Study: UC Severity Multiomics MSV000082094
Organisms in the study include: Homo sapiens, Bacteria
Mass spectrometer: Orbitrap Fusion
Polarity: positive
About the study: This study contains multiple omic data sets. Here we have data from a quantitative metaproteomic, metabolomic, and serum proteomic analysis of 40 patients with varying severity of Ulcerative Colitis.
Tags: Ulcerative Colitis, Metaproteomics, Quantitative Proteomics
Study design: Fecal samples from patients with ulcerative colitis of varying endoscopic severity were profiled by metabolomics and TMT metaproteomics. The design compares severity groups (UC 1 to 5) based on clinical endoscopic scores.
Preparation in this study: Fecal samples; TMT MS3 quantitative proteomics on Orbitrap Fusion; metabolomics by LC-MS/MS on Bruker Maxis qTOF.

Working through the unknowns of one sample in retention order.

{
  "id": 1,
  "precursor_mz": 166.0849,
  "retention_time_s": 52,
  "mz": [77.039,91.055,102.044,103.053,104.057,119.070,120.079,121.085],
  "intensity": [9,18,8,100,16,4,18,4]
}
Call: Tentatively Phenylalanine, NC(Cc1ccccc1)C(=O)O (C9H11NO2, [M+H]+). Estimated probability 0.68.
Peaks:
  120.079 C8H10N+ (loss of CH2O2)
  103.053 C8H7+ (loss of CH5NO2)
  91.055 C7H7+ (loss of C2H5NO2)
  77.039 C6H5+ (loss of C3H7NO2)
Structure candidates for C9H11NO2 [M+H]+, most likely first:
  Phenylalanine, NC(Cc1ccccc1)C(=O)O: 0.68
  not listed: 0.32

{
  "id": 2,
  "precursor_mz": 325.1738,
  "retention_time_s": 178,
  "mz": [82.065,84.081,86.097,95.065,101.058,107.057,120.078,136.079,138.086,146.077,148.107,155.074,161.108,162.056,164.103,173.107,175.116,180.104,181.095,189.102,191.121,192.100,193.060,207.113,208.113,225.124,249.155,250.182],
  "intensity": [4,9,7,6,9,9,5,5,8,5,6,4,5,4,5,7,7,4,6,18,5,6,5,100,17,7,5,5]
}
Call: Tentative composition C16H25N2O5+. A better scan would help confirm this. Estimated probability 0.81.
Peaks:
  225.124 C11H17N2O3+ (loss of C5H8O2)
  208.113 C15H14N+ (loss of CH11NO5)
  207.113 C11H15N2O2+ (loss of C5H10O3)
  193.060 C9H9N2O3+ (loss of C7H16O2)
  192.100 C11H14NO2+ (loss of C5H11NO3)
  189.102 C11H13N2O+ (loss of C5H12O4)
  181.095 C9H13N2O2+ (loss of C7H12O3)
  173.107 C11H13N2+ (loss of C5H12O5)
  161.108 C10H13N2+ (loss of C6H12O5)
  101.058 C5H9O2+
  86.097 C5H12N+
  84.081 C5H10N+
  82.065 C5H8N+

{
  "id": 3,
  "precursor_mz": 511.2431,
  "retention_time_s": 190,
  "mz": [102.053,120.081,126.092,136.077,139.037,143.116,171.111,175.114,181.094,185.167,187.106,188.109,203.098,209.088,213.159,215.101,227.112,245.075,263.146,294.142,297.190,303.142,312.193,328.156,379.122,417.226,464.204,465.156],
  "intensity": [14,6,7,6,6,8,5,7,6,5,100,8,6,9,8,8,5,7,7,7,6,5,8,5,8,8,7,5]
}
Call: Fragments with one fitting formula: 126.092 C7H12NO+, 120.081 C8H10N+, 102.053 C4H8NO2+. Formula: undetermined. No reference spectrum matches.

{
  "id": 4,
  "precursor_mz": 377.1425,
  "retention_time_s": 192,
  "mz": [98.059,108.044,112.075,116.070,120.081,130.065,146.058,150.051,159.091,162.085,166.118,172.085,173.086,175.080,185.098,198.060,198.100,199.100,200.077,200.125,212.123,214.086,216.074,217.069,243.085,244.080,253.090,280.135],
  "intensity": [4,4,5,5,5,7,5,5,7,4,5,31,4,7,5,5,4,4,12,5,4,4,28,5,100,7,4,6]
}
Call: Tentatively Riboflavin, Cc1cc2nc3c(=O)[nH]c(=O)nc-3n(CC(O)C(O)C(O)CO)c2cc1C (C17H20N4O6, [M+H]+). Likely class: Pteridines and derivatives. Estimated probability 0.68.
Peaks:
  244.080 C10H14NO6+ (loss of C7H7N3)
  216.074 C11H10N3O2+ (loss of C6H11NO4)
  172.085 C10H10N3+
  159.091 C10H11N2+
  150.051 C3H8N3O4+
  130.065 C9H8N+
  120.081 C8H10N+
  116.070 C5H10NO2+
  112.075 C6H10NO+
Structure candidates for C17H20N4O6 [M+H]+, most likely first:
  Riboflavin, Cc1cc2nc3c(=O)[nH]c(=O)nc-3n(CC(O)C(O)C(O)CO)c2cc1C: 0.68
  Cc1cc2nc(-c3nnco3)c(=O)n(CC(O)C(O)C(O)CO)c2cc1C: 0.09
  Cc1cc2nc3[nH]c(=O)n(CC(O)C(O)C(O)CO)c(=O)c3nc2cc1C: 0.06
  Cc1cc2nc3c(=O)[nH]c(=O)[nH]c3nc2cc1CCC(O)C(O)C(O)CO: 0.03
  not listed: 0.14

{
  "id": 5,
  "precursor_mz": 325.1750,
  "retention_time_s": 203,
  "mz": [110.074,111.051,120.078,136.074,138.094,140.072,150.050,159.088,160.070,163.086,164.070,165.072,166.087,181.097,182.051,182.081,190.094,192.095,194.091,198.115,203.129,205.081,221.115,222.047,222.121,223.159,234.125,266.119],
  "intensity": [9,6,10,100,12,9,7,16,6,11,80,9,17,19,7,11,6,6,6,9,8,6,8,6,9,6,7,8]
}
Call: Tentative composition C16H25N2O5+. The call may need more than this one scan. Estimated probability 0.63.
Peaks:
  221.115 C13H17O3+ (loss of C3H8N2O2)
  205.081 C7H13N2O5+ (loss of C9H12)
  182.081 C9H12NO3+ (loss of C7H13NO2)
  181.097 C9H13N2O2+ (loss of C7H12O3)
  166.087 C9H12NO2+ (loss of C7H13NO3)
  164.070 C9H10NO2+ (loss of C7H15NO3)
  163.086 C9H11N2O+ (loss of C7H14O4)
  140.072 C7H10NO2+ (loss of C9H15NO3)
  136.074 C8H10NO+ (loss of C8H15NO4)

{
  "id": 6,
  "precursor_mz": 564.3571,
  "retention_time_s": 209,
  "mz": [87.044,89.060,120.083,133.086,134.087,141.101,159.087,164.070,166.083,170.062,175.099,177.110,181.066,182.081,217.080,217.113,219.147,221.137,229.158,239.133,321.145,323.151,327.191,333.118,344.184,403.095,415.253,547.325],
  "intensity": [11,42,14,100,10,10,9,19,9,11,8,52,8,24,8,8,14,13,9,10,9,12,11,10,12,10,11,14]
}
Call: Tentative composition C24H54NO13+. Likely class: Organooxygen compounds. Estimated probability 0.87.
Peaks:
  547.325 C24H51O13+ (loss of NH3)
  415.253 C18H39O10+ (loss of C6H15NO3)
  229.158 C16H21O+
  221.137 C10H21O5+
  182.081 C9H12NO3+
  177.110 C8H17O4+
  164.070 C9H10NO2+
  133.086 C6H13O3+
  89.060 C4H9O2+
  87.044 C4H7O2+

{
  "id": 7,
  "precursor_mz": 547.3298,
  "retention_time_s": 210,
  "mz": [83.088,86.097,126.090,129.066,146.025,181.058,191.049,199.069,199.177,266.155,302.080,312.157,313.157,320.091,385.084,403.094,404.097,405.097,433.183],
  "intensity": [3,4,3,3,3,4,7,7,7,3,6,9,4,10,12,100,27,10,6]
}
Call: Ion formula C24H51O13+; adduct and structure open. A better scan would help confirm this. Some main peaks are unassigned, so the spectrum may be mixed.

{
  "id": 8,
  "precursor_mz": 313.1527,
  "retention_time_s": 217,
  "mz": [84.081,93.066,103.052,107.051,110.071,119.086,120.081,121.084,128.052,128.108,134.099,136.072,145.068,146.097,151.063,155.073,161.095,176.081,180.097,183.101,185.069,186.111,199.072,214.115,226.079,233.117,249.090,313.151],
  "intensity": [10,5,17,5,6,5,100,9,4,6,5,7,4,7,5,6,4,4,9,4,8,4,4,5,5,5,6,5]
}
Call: [M+H]+ of C18H20N2O3; a weak lead is Phe-Phe, NC(Cc1ccccc1)C(=O)NC(Cc1ccccc1)C(=O)O or something close to it. Likely class: Carboxylic acids and derivatives. Estimated probability 0.58.
Peaks:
  313.151 C18H21N2O3+ (precursor)
  249.090 C17H13O2+ (loss of CH8N2O)
  233.117 C14H17O3+ (loss of C4H4N2)
  186.111 C9H16NO3+ (loss of C9H5N)
  185.069 C11H9N2O+ (loss of C7H12O2)
  183.101 C10H15O3+ (loss of C8H6N2)
  161.095 C11H13O+ (loss of C7H8N2O2)
  146.097 C10H12N+ (loss of C8H9NO3)
  120.081 C8H10N+ (loss of C10H11NO3)
  119.086 C9H11+ (loss of C9H10N2O3)
  93.066 C2H9N2O2+
  84.081 C5H10N+
Structure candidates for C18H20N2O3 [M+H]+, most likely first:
  Phe-Phe, NC(Cc1ccccc1)C(=O)NC(Cc1ccccc1)C(=O)O: 0.58
  not listed: 0.42
